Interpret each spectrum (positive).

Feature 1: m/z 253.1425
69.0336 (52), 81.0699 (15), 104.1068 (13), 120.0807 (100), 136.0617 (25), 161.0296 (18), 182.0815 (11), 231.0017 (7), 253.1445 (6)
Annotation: Small ions: 136.0617 C5H6N5+, 120.0807 C8H10N+, 104.1068 C5H14NO+, 81.0699 C6H9+, 69.0336 C4H5O+. No confident formula. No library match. Retention time: 123 s.

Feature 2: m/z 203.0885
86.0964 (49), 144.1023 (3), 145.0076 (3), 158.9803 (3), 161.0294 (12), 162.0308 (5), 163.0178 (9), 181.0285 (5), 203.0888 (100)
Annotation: No confident formula. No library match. Retention time: 124 s.

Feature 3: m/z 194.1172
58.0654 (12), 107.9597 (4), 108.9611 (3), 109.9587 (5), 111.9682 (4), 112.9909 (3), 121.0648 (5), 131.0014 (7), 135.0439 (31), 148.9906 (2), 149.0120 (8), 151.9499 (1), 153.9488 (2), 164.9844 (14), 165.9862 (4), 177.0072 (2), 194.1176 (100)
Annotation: Ion formula probably C11H16NO2+. Retention time: 124 s.

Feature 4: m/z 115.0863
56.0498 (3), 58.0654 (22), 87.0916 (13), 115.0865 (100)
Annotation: Likely formula C5H10N2O ([M+H]+, ion C5H11N2O+). Retention time: 124 s.
Fragment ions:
  56.0498 C3H6N+ (loss of C2H5NO)
  58.0654 C3H8N+ (loss of C2H3NO)
  87.0916 C4H11N2+ (loss of CO)
  115.0865 precursor
Candidates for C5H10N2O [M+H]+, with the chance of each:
  1,3-Dimethyl-2-imidazolidinone, CN1CCN(C)C1=O, p=34%
  1-methylpiperazin-2-one, CN1CCNCC1=O, p=7%
  none of these, p=59%

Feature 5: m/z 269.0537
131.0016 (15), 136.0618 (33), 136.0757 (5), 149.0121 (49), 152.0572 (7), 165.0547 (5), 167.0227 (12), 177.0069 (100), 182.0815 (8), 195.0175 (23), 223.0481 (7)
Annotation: Likely metal adduct ion. This scan alone may not settle the call. Retention time: 125 s.

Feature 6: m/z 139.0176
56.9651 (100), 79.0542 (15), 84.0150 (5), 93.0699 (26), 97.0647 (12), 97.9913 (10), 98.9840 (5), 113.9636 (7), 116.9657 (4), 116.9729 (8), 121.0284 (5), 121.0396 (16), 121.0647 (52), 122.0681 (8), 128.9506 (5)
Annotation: Probably not a sample metabolite as such: calcium adduct ion, CaC4H7N2O+. This scan alone may not settle the call. Retention time: 125 s.

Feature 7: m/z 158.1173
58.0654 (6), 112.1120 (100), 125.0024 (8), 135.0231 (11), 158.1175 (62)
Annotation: Ion formula probably C8H16NO2+. May be an in-source fragment. Retention time: 125 s.
Fragment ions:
  58.0654 C3H8N+ (loss of C5H8O2)
  112.1120 C7H14N+ (loss of CH2O2)
  158.1175 precursor

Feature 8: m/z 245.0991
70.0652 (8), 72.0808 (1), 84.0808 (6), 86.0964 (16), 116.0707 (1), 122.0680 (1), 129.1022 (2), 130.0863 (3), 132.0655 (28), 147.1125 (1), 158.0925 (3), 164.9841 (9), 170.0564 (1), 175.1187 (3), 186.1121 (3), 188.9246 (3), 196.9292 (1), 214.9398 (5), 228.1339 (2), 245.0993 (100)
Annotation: Small ions: 129.1022 C6H13N2O+, 86.0964 C5H12N+, 84.0808 C5H10N+, 70.0652 C4H8N+. No confident formula. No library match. Retention time: 126 s.

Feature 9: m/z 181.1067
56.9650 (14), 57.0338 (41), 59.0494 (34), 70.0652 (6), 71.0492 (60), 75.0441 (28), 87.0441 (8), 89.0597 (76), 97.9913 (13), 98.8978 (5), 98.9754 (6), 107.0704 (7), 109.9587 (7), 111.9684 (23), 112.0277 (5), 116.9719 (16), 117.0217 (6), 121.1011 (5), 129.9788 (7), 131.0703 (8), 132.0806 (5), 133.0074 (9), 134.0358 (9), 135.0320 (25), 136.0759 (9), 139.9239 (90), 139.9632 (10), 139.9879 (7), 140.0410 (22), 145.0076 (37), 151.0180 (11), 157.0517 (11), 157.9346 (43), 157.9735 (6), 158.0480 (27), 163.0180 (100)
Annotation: Composition C7H17O5+; not identified further. This scan alone may not settle the call. Some main peaks are unassigned, so the spectrum may be mixed. Retention time: 127 s.

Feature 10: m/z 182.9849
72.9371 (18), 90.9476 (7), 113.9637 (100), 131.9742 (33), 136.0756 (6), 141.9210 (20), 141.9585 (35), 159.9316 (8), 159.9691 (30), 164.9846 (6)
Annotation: Likely inorganic or metal-containing ion. Retention time: 128 s.

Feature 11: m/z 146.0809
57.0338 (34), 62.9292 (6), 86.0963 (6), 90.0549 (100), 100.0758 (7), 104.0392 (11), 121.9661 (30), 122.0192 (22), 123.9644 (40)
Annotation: [M+H]+ of C6H11NO3; best candidate, uncertain: N-Propionylalanine, CCC(=O)NC(C)C(=O)O. Retention time: 128 s.
Fragment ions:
  57.0338 C3H5O+ (loss of C3H7NO2)
  90.0549 C3H8NO2+ (loss of C3H4O)
  100.0758 C5H10NO+ (loss of CH2O2)
Candidates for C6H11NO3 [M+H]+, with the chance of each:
  N-Propionylalanine, CCC(=O)NC(C)C(=O)O, p=66%
  none of these, p=34%

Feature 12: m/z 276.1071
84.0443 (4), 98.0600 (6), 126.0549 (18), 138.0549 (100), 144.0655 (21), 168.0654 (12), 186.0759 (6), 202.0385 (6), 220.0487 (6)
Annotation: [M+H-H2O]+ of C11H19NO8, probably N-Acetylmuramic Acid, CC(=O)NC1C(O)OC(CO)C(O)C1OC(C)C(=O)O. Retention time: 130 s.
Fragment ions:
  84.0443 C4H6NO+ (loss of C7H12O6)
  98.0600 C5H8NO+ (loss of C6H10O6)
  126.0549 C6H8NO2+ (loss of C5H10O5)
  138.0549 C7H8NO2+ (loss of C4H10O5)
  144.0655 C6H10NO3+ (loss of C5H8O4)
  168.0654 C8H10NO3+ (loss of C3H8O4)
  186.0759 C8H12NO4+ (loss of C3H6O3)
Candidates, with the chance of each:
  N-Acetylmuramic Acid, CC(=O)NC1C(O)OC(CO)C(O)C1OC(C)C(=O)O as [M+H-H2O]+, p=77%
  CC(O)=NC1C2OCC(O2)C(O)C1OC(C)C(=O)O as [M+H]+, p=13%
  none of these, p=10%

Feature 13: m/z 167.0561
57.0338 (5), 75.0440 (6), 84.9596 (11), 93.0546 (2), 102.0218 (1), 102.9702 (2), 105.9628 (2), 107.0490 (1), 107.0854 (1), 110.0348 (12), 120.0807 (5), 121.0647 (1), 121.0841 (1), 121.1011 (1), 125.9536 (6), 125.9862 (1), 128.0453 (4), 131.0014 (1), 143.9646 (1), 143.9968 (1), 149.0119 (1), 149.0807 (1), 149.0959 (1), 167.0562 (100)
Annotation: [M+H]+ of C6H6N4O2; best candidate, uncertain: 1-Methylxanthine, Cn1c(=O)[nH]c2nc[nH]c2c1=O. Retention time: 130 s.

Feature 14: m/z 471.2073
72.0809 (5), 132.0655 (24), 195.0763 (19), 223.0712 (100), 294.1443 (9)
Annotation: Small ions: 132.0655 C5H10NO3+. Tentative formulas, best first: C20H31N4O9+ 0.21. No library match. Retention time: 131 s.

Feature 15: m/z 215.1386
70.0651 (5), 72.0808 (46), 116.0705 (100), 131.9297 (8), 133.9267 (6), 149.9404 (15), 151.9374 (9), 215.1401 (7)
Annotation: [M+H]+ of C10H18N2O3; probably Valylproline, CC(C)C(N)C(=O)N1CCCC1C(=O)O or a near isomer. Retention time: 132 s.
Fragment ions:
  70.0651 C4H8N+ (loss of C6H11NO3)
  72.0808 C4H10N+ (loss of C6H9NO3)
  116.0705 C5H10NO2+ (loss of C5H9NO)
  215.1401 precursor
Candidates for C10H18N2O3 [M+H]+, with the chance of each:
  Valylproline, CC(C)C(N)C(=O)N1CCCC1C(=O)O, p=74%
  none of these, p=26%

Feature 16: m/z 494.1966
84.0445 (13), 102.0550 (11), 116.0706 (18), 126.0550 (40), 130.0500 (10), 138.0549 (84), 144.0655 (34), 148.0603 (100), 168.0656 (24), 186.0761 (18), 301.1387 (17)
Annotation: [M+H]+ of C19H31N3O12; a weak lead is CC(=O)NC1C(O)OC(CO)C(O)C1OC(C)C(=O)NC(C)C(=O)NC(CCC(=O)O)C(=O)O or something close to it. Retention time: 132 s.
Fragment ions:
  84.0445 C4H6NO+
  102.0550 C4H8NO2+
  116.0706 C5H10NO2+
  126.0550 C6H8NO2+
  130.0500 C5H8NO3+
  138.0549 C7H8NO2+
  144.0655 C6H10NO3+
  148.0603 C5H10NO4+
  168.0656 C8H10NO3+
  186.0761 C8H12NO4+
  301.1387 C13H21N2O6+ (loss of C6H11NO6)
Candidates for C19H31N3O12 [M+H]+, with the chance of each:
  CC(=O)NC1C(O)OC(CO)C(O)C1OC(C)C(=O)NC(C)C(=O)NC(CCC(=O)O)C(=O)O, p=59%
  none of these, p=41%

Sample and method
Source: Panthera pardus
Mass spectrometer: Q Exactive
Sample: material: feces; method: LC-MS/MS, Q Exactive, DDA; extract: 50% methanol
Title: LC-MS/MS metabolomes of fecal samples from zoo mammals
